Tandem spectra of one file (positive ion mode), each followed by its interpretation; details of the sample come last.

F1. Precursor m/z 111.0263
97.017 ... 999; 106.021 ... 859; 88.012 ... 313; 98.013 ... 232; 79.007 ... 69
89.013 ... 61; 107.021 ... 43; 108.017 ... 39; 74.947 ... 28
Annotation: Best ion formula, uncertain: C6H7S+. Much of the strong signal is not assigned to this ion. Elutes at 8.8 min.

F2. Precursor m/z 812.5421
184.078 ... 999 <C12H10NO+>; 208.002 ... 449 <C5H7NO6P+>; 86.103 ... 212; 125.004 ... 169; 627.534 ... 161
95.092 ... 141; 120.970 ... 127 <C2H2O4P+>; 81.075 ... 119; 341.308 ... 108 <C21H41O3+>; 79.062 ... 75
185.075 ... 68; 119.093 ... 66; 105.077 ... 64; 203.185 ... 52; 93.076 ... 48
812.546 ... 48 <precursor>; 628.541 ... 46 <C37H75NO4P+>; 109.105 ... 45; 629.549 ... 44; 91.062 ... 44
121.104 ... 39; 131.090 ... 39
Annotation: C44H79NO10P+; most likely C44H78NO10P as [M+H]+. No structure assigned. Estimated probability 0.96. Elutes at 8.7 min.

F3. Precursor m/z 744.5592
184.078 ... 999 <C12H10NO+>; 86.103 ... 214; 125.005 ... 150; 603.536 ... 113 <C39H71O4+>; 185.080 ... 101
95.091 ... 79; 81.076 ... 57; 604.541 ... 51; 97.107 ... 43; 601.522 ... 36
79.061 ... 34; 109.107 ... 31; 93.078 ... 30; 265.254 ... 29; 83.093 ... 25
339.290 ... 23; 135.124 ... 21; 98.992 ... 20
Annotation: Ion formula C41H79NO8P+; adduct and structure open. A better scan would help confirm this. Estimated probability 0.92. Elutes at 6.1 min.

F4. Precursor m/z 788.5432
184.078 ... 999 <C12H10NO+>; 86.104 ... 221; 603.536 ... 187 <C39H71O4+>; 125.006 ... 143; 605.549 ... 141
83.093 ... 100; 95.091 ... 88; 81.078 ... 88; 185.079 ... 68; 104.113 ... 53
93.078 ... 43; 123.122 ... 38; 79.063 ... 37; 604.539 ... 35; 121.108 ... 34
88.046 ... 32; 341.305 ... 31; 155.015 ... 31; 184.045 ... 30; 85.107 ... 29
265.255 ... 28; 606.549 ... 28
Annotation: Tentatively the lipid PS 36:2 (C42H78NO10P, [M+H]+). Estimated probability 0.58. Elutes at 4.5 min.

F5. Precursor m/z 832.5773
184.078 ... 999 <C12H10NO+>; 86.104 ... 247; 146.987 ... 173; 125.006 ... 152; 185.081 ... 82
93.078 ... 76; 649.513 ... 73; 79.062 ... 59; 832.585 ... 53 <precursor>; 91.062 ... 49
773.511 ... 44 <C45H74O8P+ loss of C3H9N>; 95.093 ... 44; 119.092 ... 44; 105.077 ... 41; 774.505 ... 40 <C44H73NO8P+ loss of C4H10>
208.002 ... 39; 81.076 ... 38; 85.108 ... 38; 98.989 ... 38; 104.114 ... 38
87.105 ... 34; 97.108 ... 28
Annotation: Likely the lipid PC 40:7 (C48H82NO8P, [M+H]+). A better scan would help confirm this. Estimated probability 0.70. Elutes at 6.2 min.

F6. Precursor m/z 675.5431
184.077 ... 999 <C12H10NO+>; 125.005 ... 260; 86.104 ... 233; 185.078 ... 47; 104.113 ... 30
419.855 ... 25; 98.992 ... 24; 95.095 ... 23; 384.881 ... 21; 675.547 ... 21 <precursor>
Annotation: C37H76N2O6P+; most likely C37H75N2O6P as [M+H]+. No structure assigned. A better scan would help confirm this. Estimated probability 0.92. Elutes at 4.5 min.

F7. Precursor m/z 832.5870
184.078 ... 999 <C12H10NO+>; 86.104 ... 198; 125.005 ... 194; 185.082 ... 44; 832.580 ... 27
829.554 ... 24; 769.475 ... 22
Annotation: C48H83NO8P+; most likely C48H82NO8P as [M+H]+. No structure assigned. Class: Glycerophospholipids. A better scan would help confirm this. Estimated probability 0.92. Elutes at 5.5 min.

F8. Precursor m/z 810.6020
184.078 ... 999 <C12H10NO+>; 86.103 ... 223; 125.005 ... 168; 185.081 ... 56; 104.113 ... 21
Annotation: C46H85NO8P+; most likely C46H84NO8P as [M+H]+. No structure assigned. A better scan would help confirm this. Estimated probability 0.93. Elutes at 6.1 min.

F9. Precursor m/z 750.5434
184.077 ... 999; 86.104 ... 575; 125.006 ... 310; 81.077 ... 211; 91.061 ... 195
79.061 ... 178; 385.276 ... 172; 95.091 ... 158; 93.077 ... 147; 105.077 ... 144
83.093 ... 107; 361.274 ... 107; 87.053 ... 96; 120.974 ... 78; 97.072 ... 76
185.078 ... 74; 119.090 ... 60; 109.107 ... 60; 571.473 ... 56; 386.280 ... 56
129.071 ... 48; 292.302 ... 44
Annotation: Best ion formula, uncertain: C43H77NO7P+. Elutes at 5.7 min.

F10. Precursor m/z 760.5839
184.077 ... 999 <C12H10NO+>; 86.103 ... 244; 125.005 ... 155; 185.081 ... 60; 760.582 ... 37 <precursor>
Annotation: C42H83NO8P+; most likely C42H82NO8P as [M+H]+. No structure assigned. A better scan would help confirm this. Estimated probability 0.89. Elutes at 6.3 min.

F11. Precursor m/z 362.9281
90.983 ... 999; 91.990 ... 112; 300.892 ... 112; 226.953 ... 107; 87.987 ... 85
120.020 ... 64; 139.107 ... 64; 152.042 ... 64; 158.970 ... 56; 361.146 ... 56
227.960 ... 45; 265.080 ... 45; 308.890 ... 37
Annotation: Likely inorganic or metal-containing ion. A better scan would help confirm this. Estimated probability 0.77. Elutes at 8.7 min.

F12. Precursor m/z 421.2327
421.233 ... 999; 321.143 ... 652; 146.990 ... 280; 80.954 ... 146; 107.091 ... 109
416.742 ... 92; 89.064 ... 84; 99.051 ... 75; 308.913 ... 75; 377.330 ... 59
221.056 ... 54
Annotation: [M+Na]+ of C18H39O7P; best candidate, uncertain: Tri(butoxyethyl)phosphate, CCCCOCCOP(=O)(OCCOCCCC)OCCOCCCC. Elutes at 7.5 min.

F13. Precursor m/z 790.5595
184.077 ... 999 <C12H10NO+>; 86.102 ... 200; 125.006 ... 143; 603.536 ... 111 <C39H71O4+>; 605.553 ... 106 <C39H73O4+>
109.109 ... 79; 83.093 ... 67; 95.092 ... 63; 97.108 ... 49; 604.538 ... 49
104.114 ... 46; 606.553 ... 39; 216.983 ... 38; 87.105 ... 35; 81.078 ... 34
185.077 ... 34; 107.091 ... 31; 85.109 ... 29; 93.076 ... 29; 352.272 ... 25
121.104 ... 25; 155.021 ... 25
Annotation: C42H81NO10P+; most likely C42H80NO10P as [M+H]+. No structure assigned. Class: Glycerophospholipids. Estimated probability 0.84. Elutes at 5.0 min.

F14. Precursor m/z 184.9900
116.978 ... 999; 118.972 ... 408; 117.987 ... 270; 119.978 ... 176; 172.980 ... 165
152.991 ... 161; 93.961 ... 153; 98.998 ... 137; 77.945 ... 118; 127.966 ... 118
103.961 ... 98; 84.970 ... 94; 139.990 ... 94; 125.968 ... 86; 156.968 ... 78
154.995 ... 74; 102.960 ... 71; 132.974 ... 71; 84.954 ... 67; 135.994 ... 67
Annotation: Likely inorganic or metal-containing ion. Estimated probability 0.80. Elutes at 4.6 min.

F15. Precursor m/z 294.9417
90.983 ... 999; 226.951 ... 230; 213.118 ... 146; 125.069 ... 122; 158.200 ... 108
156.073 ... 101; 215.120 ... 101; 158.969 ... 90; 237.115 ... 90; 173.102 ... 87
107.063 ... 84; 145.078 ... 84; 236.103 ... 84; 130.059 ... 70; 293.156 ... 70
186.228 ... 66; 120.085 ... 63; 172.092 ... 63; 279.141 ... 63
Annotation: Likely inorganic or metal-containing ion. A better scan would help confirm this. Estimated probability 0.77. Elutes at 8.8 min.

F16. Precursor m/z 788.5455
184.078 ... 999 <C12H10NO+>; 86.104 ... 225; 125.006 ... 194; 185.081 ... 61; 95.092 ... 44
104.111 ... 27; 83.092 ... 21
Annotation: Tentatively the lipid PC 34:3;O2 (C42H78NO10P, [M+H]+). Estimated probability 0.62. Elutes at 6.2 min.

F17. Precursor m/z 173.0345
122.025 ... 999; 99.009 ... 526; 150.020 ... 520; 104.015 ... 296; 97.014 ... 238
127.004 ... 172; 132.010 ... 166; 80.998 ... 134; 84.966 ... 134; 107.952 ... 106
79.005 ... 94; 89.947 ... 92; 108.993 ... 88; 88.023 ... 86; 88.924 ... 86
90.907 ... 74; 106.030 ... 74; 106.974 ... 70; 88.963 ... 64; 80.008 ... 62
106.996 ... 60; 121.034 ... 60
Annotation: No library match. Formula: undetermined. Elutes at 9.2 min.

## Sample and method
Mass spectrometer: impact
Method: organic extract, LC-MS positive
Run type: pooled QC
Title: Leishmania major ear infection Apr 2017
